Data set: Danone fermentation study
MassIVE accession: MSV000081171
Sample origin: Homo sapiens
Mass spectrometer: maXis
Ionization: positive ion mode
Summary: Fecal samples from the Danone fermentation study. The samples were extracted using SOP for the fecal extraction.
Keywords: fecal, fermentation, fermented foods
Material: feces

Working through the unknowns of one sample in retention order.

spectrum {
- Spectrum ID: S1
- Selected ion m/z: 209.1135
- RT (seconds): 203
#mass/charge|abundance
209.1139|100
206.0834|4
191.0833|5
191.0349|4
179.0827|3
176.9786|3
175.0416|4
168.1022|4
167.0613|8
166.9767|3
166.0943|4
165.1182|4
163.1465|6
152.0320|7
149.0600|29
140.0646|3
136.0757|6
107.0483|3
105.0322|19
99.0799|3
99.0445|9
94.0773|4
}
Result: Best ion formula, uncertain: C10H18NaO3+. This scan alone may not settle the call.

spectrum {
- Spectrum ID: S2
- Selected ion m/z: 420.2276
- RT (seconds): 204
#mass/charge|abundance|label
420.2270|100|C25H30N3O3+ (precursor)
297.1482|2|
296.1458|16|
295.1432|86|C18H19N2O2+
236.1312|3|
235.1244|6|
221.1066|5|C15H13N2+
126.0897|2|
83.0829|2|
}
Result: Best ion formula, uncertain: C25H30N3O3+.

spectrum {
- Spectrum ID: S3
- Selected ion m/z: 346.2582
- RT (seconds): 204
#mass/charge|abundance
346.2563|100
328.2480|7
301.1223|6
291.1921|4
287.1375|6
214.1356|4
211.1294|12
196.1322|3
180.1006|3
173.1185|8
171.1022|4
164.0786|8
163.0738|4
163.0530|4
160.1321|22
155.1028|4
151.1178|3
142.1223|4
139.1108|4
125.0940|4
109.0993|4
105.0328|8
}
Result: Best ion formula, uncertain: C18H36NO5+.

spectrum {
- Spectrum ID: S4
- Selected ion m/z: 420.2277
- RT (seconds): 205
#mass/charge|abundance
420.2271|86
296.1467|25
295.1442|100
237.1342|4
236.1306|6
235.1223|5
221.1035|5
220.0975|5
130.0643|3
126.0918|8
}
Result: Best ion formula, uncertain: C25H30N3O3+. This scan alone may not settle the call.

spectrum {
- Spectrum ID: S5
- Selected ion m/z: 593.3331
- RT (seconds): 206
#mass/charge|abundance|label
593.3323|100|C33H45N4O6+ (precursor)
591.3143|19|
563.3273|2|
471.2673|3|
470.2602|11|C26H36N3O5+
469.2496|7|
468.2495|21|C31H34NO3+
346.1833|7|
345.1790|29|C19H25N2O4+
344.1718|14|C22H22N3O+
343.1638|10|C19H23N2O4+
327.1681|2|C19H23N2O3+
285.1568|6|C17H21N2O2+
273.1584|2|C16H21N2O2+
272.1493|2|
232.1285|2|
211.1220|2|C14H15N2+
180.1009|3|C10H14NO2+
177.1120|2|
166.0854|4|C9H12NO2+
133.0831|3|
89.0585|2|
}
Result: C33H45N4O6+; most likely C33H44N4O6 as [M+H]+. No structure assigned. Class: Tetrapyrroles and derivatives. This scan alone may not settle the call.
Candidates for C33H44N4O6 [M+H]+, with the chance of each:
  CCC1=C(C)C(=O)NC1CC1=NC(=Cc2[nH]c(CC3NC(=O)C(CC)C3C)c(C)c2CCC(=O)O)C(CCC(=O)O)=C1C (in silico) 0.10
  CCC=C(C)C(Cc1[nH]c(C=C2N=C(CC3NC(=O)C(C)=C3CC)C(C)=C2CCC(=O)O)c(CCC(=O)O)c1C)NC=O 0.03
  something else 0.87

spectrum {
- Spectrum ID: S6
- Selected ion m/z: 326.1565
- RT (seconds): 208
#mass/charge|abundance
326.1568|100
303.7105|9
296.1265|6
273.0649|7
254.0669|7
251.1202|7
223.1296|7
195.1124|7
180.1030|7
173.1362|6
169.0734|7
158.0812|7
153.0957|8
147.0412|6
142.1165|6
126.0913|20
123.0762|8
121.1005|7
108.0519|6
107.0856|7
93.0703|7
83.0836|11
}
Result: Precursor loses C8H13NO5 to 123.0762. Fragments with one fitting formula: 121.1005 C9H13+.

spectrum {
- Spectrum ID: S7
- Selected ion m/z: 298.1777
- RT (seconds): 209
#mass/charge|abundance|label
298.1768|60|C17H25NNaO2+ (precursor)
286.1638|5|
285.1607|10|
284.1480|3|
272.1512|6|
269.1320|4|
268.1661|6|C16H23NNaO+ (loss of CH2O)
241.1661|3|
226.1411|5|
225.1382|13|
212.1269|8|
211.1222|12|
198.1194|6|
197.1101|5|
180.1003|3|
166.0848|18|C9H12NO2+
160.0734|4|
152.0727|4|
127.0936|12|
126.0901|100|C7H12NO+
124.0764|6|
83.0841|31|C6H11+
}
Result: Best ion formula, uncertain: C17H25NNaO2+. This scan alone may not settle the call.
Candidates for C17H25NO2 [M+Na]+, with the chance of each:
  Menthyl anthranilate, CC1CCC(C(C)C)C(OC(=O)c2ccccc2N)C1 0.13
  something else 0.87

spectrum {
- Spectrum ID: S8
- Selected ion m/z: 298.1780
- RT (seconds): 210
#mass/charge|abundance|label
298.1798|42|
285.1637|10|
272.1496|4|
271.1438|4|
268.1700|7|
249.1399|3|
226.1431|3|
225.1394|4|
213.1362|4|
212.1258|3|
183.0905|3|
180.1007|12|C10H14NO2+
179.0244|3|
178.0836|3|
166.0813|8|
152.0652|7|
127.0897|5|
126.0902|100|C7H12NO+
126.0687|3|
126.0067|3|
84.0863|8|
83.0839|27|
}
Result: Best ion formula, uncertain: C17H25NNaO2+. This scan alone may not settle the call.
Candidates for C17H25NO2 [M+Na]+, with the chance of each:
  Menthyl anthranilate, CC1CCC(C(C)C)C(OC(=O)c2ccccc2N)C1 0.13
  something else 0.87

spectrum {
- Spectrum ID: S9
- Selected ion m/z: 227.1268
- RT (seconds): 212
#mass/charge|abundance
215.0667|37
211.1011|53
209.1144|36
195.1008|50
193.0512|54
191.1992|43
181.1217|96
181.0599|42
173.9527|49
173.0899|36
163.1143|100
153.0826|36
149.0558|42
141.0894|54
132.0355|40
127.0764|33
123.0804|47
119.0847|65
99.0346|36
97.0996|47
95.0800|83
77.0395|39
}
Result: Precursor loses H2O to 209.1144. Fragments with one fitting formula: 119.0847 C9H11+.

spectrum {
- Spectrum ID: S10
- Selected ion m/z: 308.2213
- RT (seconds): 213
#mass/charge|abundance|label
308.2210|100|C18H30NO3+ (precursor)
291.2133|3|
290.2097|23|C18H28NO2+ (loss of H2O)
273.1792|1|
263.2183|1|
262.2118|3|
206.1530|1|
192.1380|2|
180.1354|1|
179.1290|5|C11H17NO+•
178.1220|1|C11H16NO+
165.8853|1|
150.0899|1|
149.0680|1|
137.0831|1|
136.0760|1|
123.0681|1|
122.0582|4|C7H8NO+
}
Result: C18H30NO3+; most likely C18H29NO3 as [M+H]+. No structure assigned. This scan alone may not settle the call.
Candidates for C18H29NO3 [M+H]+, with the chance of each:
  O=C(O)CC1(CN2CC3(CCCCC3)CC2=O)CCCCC1 0.34
  something else 0.66

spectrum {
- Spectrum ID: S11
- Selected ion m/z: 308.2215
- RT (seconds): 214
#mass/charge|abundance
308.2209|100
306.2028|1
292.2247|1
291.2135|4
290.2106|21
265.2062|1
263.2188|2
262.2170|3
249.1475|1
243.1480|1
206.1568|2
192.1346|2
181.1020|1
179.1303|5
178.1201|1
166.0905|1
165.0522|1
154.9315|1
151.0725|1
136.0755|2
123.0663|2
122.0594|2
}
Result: The ion is C18H30NO3+. This scan alone may not settle the call.

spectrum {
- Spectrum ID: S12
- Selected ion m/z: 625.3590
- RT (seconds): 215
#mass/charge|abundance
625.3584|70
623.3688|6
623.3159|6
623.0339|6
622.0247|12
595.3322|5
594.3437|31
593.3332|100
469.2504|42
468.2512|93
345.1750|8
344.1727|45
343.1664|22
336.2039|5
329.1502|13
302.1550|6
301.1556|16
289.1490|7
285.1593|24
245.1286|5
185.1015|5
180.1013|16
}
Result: C34H49N4O7+; most likely C34H48N4O7 as [M+H]+. No structure assigned.

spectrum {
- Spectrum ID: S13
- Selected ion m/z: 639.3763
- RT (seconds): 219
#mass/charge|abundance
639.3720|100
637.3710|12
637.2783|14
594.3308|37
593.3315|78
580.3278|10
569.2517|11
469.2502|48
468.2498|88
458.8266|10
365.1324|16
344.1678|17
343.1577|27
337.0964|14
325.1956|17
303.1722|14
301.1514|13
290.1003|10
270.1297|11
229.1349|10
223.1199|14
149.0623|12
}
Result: The ion is C35H51N4O7+. This scan alone may not settle the call.

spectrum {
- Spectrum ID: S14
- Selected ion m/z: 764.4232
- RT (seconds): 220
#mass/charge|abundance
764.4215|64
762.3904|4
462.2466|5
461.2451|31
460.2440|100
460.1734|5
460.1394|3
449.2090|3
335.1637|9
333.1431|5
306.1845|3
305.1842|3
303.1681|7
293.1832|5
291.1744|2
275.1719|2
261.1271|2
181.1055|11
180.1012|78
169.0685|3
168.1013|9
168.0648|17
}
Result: Fragments with one fitting formula: 168.1013 C9H14NO2+, 168.0648 C8H10NO3+.

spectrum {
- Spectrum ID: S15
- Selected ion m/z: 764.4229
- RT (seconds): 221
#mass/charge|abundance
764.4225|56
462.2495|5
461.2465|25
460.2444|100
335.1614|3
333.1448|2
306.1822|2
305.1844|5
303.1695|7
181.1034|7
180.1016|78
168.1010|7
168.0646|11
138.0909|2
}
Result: Fragments with one fitting formula: 168.1010 C9H14NO2+, 168.0646 C8H10NO3+.

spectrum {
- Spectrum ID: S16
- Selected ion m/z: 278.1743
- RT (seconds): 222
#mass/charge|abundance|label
278.1741|100|C16H24NO3+ (precursor)
274.1069|1|
260.1597|2|
259.2020|1|
237.0938|1|
220.0951|1|C12H14NO3+ (loss of C4H10)
218.0435|2|
215.1446|1|
193.0870|4|
183.1166|1|
172.0781|1|
169.1209|1|C10H17O2+
168.1382|4|
165.0917|2|
149.0568|3|
133.0628|2|C9H9O+
131.0506|2|
126.0875|1|
125.0928|2|
123.0477|2|
112.0738|2|
86.0956|18|C5H12N+
}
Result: C16H24NO3+; most likely C16H23NO3 as [M+H]+. No structure assigned.
Candidates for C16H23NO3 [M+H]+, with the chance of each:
  O=C(CCCCc1ccc(O)c(O)c1)N1CCCCC1 0.20
  something else 0.80

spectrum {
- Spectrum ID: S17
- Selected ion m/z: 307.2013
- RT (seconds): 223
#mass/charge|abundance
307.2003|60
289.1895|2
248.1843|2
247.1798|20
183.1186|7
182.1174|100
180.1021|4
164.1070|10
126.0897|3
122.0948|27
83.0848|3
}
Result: Best ion formula, uncertain: C17H27N2O3+. This scan alone may not settle the call.

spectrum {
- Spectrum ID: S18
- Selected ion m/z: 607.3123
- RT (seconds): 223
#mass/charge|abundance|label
607.3099|34|C33H43N4O7+ (precursor)
483.2453|4|
482.2276|14|C31H32NO4+
347.1567|4|
345.1401|3|
319.1654|3|
317.1494|10|
315.1286|4|
305.1730|5|
304.1744|16|
303.1703|93|C20H21N3+•
303.1304|6|C16H19N2O4+
301.1533|8|C17H21N2O3+
287.1380|6|C16H19N2O3+
182.1059|3|
182.0804|5|C9H12NO3+
181.1027|14|
180.1007|100|C10H14NO2+
179.0909|3|
164.0700|10|C9H10NO2+
138.0913|4|C8H12NO+
124.0737|14|C5H8N4+•
}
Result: C33H43N4O7+; most likely C33H42N4O7 as [M+H]+. No structure assigned. Class: Tetrapyrroles and derivatives.

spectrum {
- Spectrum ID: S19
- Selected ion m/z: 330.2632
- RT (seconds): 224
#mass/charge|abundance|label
330.2654|47|
312.2547|8|
296.2324|3|
295.2256|9|C18H31O3+ (loss of H2O + NH3)
295.1867|4|
277.2160|3|
229.1586|2|
209.1152|3|
198.1423|2|
154.0956|2|
150.0642|4|
149.0590|53|C9H9O2+
145.1421|8|
144.1372|100|C8H18NO+
142.1580|4|
127.1104|3|
110.1027|2|
109.0994|6|C8H13+
105.0326|4|C7H5O+
97.0987|4|
}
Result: Best ion formula, uncertain: C18H36NO4+.

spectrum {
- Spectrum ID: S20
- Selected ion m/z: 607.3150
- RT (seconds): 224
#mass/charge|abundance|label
607.3146|24|C33H43N4O7+ (precursor)
591.3078|4|
484.2442|5|C31H34NO4+
482.2266|6|
359.2004|3|
347.1693|3|
319.1643|9|
317.1455|6|
316.1275|3|
315.1397|5|
305.1729|3|
304.1756|10|C17H24N2O3+•
303.1689|89|C17H23N2O3+
301.1591|7|
287.1410|5|C21H19O+
181.1063|9|
180.1011|100|C10H14NO2+
164.0680|4|
133.0644|4|C9H9O+
126.0875|3|
124.0767|5|
120.0799|4|
}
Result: C33H43N4O7+; most likely C33H42N4O7 as [M+H]+. No structure assigned. Class: Tetrapyrroles and derivatives.

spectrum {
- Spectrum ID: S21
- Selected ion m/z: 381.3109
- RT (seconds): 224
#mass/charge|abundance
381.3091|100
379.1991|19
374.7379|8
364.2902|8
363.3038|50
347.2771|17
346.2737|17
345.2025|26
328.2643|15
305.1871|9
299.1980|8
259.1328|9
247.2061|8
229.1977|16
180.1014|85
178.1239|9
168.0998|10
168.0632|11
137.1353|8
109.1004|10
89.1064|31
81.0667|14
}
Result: Best ion formula, uncertain: C22H41N2O3+.

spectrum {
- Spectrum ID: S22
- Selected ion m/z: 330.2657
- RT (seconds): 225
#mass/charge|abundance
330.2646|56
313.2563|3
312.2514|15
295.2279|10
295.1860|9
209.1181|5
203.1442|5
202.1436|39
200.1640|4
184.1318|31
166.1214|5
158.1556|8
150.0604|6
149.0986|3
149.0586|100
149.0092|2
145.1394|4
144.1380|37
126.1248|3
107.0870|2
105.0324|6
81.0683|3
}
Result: Precursor loses H2O + NH3 to 295.2279.
